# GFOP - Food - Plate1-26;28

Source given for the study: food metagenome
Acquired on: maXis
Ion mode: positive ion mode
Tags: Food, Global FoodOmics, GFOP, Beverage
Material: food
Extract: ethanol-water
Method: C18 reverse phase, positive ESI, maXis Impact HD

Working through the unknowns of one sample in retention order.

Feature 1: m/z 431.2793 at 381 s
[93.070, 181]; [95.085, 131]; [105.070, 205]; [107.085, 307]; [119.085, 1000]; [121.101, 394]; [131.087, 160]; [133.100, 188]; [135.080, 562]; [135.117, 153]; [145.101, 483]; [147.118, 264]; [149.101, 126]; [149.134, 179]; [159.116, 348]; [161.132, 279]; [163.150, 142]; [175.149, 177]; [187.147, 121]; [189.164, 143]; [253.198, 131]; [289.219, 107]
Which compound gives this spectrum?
Best ion formula, uncertain: C26H39O5+. Confidence 0.88.
Peak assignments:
  93.070 C7H9+
  95.085 C7H11+
  105.070 C8H9+
  107.085 C8H11+
  119.085 C9H11+
  121.101 C9H13+
  133.100 C10H13+
  135.080 C9H11O+
  135.117 C10H15+
  145.101 C11H13+
  147.118 C11H15+
  159.116 C12H15+
  161.132 C12H17+
  175.149 C13H19+
  187.147 C14H19+
  189.164 C14H21+

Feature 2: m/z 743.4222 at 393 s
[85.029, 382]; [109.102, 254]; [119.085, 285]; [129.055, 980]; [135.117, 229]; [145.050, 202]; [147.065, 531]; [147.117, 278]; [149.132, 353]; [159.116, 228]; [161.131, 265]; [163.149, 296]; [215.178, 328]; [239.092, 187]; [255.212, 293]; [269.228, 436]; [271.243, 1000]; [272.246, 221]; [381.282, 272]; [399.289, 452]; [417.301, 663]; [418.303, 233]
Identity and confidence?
Ion C38H63O14+, likely [M+H]+ of C38H62O14; structure open. Class: Prenol lipids. Confidence 0.77.
Peak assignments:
  85.029 C4H5O2+
  109.102 C8H13+
  119.085 C9H11+
  129.055 C6H9O3+
  135.117 C10H15+
  145.050 C6H9O4+
  147.065 C6H11O4+
  147.117 C11H15+
  149.132 C11H17+
  159.116 C12H15+
  239.092 C12H15O5+
  271.243 C20H31+
  399.289 C26H39O3+
  417.301 C26H41O4+

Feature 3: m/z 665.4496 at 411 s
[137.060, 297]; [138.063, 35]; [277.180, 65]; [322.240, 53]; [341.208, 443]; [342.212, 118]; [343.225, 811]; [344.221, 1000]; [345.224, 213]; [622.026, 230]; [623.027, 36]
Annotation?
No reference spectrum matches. Tentative formulas, best first: C35H61N4O8+ 0.12.

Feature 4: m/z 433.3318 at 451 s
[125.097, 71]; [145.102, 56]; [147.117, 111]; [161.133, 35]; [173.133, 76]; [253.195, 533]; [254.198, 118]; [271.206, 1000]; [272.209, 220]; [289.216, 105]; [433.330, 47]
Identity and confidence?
[M+H]+ of C27H44O4; a weak lead is Gitogenin, CC1CCC2(OC1)OC1CC3C4CCC5CC(O)C(O)CC5(C)C4CCC3(C)C1C2C or something close to it. Confidence 0.51.
Chance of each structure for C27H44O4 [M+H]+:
  Gitogenin, CC1CCC2(OC1)OC1CC3C4CCC5CC(O)C(O)CC5(C)C4CCC3(C)C1C2C: 0.22
  Rockogenin, CC1CCC2(OC1)OC1CC3C4CCC5CC(O)CCC5(C)C4CC(O)C3(C)C1C2C: 0.07
  Chlorogenin, CC1CCC2(OC1)OC1CC3C4CC(O)C5CC(O)CCC5(C)C4CCC3(C)C1C2C: 0.05
  5beta-spirostan-1beta,3alpha-diol, CC1CCC2(OC1)OC1CC3C4CCC5CC(O)CC(O)C5(C)C4CCC3(C)C1C2C: 0.04
  other: 0.62
Peak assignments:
  125.097 C8H13O+
  147.117 C11H15+
  173.133 C13H17+
  271.206 C19H27O+
  289.216 C19H29O2+
  433.330 precursor

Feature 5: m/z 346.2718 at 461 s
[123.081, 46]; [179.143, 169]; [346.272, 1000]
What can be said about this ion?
Probably NAE 18:2, C20H37NO2, as [M+Na]+. Another ion of the same compound would help confirm this. Confidence 0.78.
Peak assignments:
  123.081 C8H11O+
  179.143 C12H19O+
  346.272 precursor

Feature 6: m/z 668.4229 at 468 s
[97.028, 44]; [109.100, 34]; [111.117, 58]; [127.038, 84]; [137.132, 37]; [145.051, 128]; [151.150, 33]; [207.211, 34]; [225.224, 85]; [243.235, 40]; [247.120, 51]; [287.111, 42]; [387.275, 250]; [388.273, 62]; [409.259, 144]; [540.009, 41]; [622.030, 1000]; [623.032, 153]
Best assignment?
The ion is C32H62NO13+. A better scan would help confirm this. Some main peaks are unassigned, so the spectrum may be mixed.

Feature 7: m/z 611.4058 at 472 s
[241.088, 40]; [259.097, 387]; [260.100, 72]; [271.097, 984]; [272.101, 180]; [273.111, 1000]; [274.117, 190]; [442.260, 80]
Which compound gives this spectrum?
[M+H]+ of C36H54N2O6, probably 6'',7''-dihydro-5',5'''-dicapsaicin, COc1cc(CNC(=O)CCCCC=CC(C)C)cc(-c2cc(CNC(=O)CCCCCCC(C)C)cc(OC)c2O)c1O. Confidence 0.72.
Chance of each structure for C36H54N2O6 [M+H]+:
  6'',7''-dihydro-5',5'''-dicapsaicin, COc1cc(CNC(=O)CCCCC=CC(C)C)cc(-c2cc(CNC(=O)CCCCCCC(C)C)cc(OC)c2O)c1O: 0.72
  other: 0.28
Peak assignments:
  259.097 C15H15O4+
  271.097 C16H15O4+
  273.111 C16H17O4+
  442.260 C26H36NO5+

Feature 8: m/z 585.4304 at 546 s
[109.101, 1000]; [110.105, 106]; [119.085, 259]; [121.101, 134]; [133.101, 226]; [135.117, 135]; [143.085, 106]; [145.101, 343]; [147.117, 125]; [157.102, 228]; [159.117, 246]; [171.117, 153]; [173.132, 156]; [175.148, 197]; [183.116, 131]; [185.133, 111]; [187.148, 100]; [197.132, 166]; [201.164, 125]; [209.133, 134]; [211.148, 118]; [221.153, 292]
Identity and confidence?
Ion C40H57O3+, likely [M+H]+ of C40H56O3; structure open. Class: Prenol lipids. Confidence 0.82.
Chance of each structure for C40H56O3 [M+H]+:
  Antheraxanthin, CC(C=CC=C(C)C=CC1=C(C)CC(O)CC1(C)C)=CC=CC=C(C)C=CC=C(C)C=CC12OC1(C)CC(O)CC2(C)C: 0.24
  capsanthin, CC(C=CC=C(C)C=CC(=O)C1(C)CC(O)CC1(C)C)=CC=CC=C(C)C=CC=C(C)C=CC1=C(C)CC(O)CC1(C)C: 0.21
  CC(=O)CCCC(C)(C)C(=O)C=CC(C)=CC=CC(C)=CC=CC=C(C)C=CC=C(C)C=CC12OC1(C)CCCC2(C)C: 0.04
  other: 0.51
Peak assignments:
  109.101 C8H13+
  119.085 C9H11+
  121.101 C9H13+
  133.101 C10H13+
  135.117 C10H15+
  143.085 C11H11+
  145.101 C11H13+
  147.117 C11H15+
  157.102 C12H13+
  159.117 C12H15+
  171.117 C13H15+
  173.132 C13H17+
  175.148 C13H19+
  183.116 C14H15+
  185.133 C14H17+
  187.148 C14H19+
  197.132 C15H17+
  201.164 C15H21+
  209.133 C16H17+
  211.148 C16H19+
  221.153 C14H21O2+
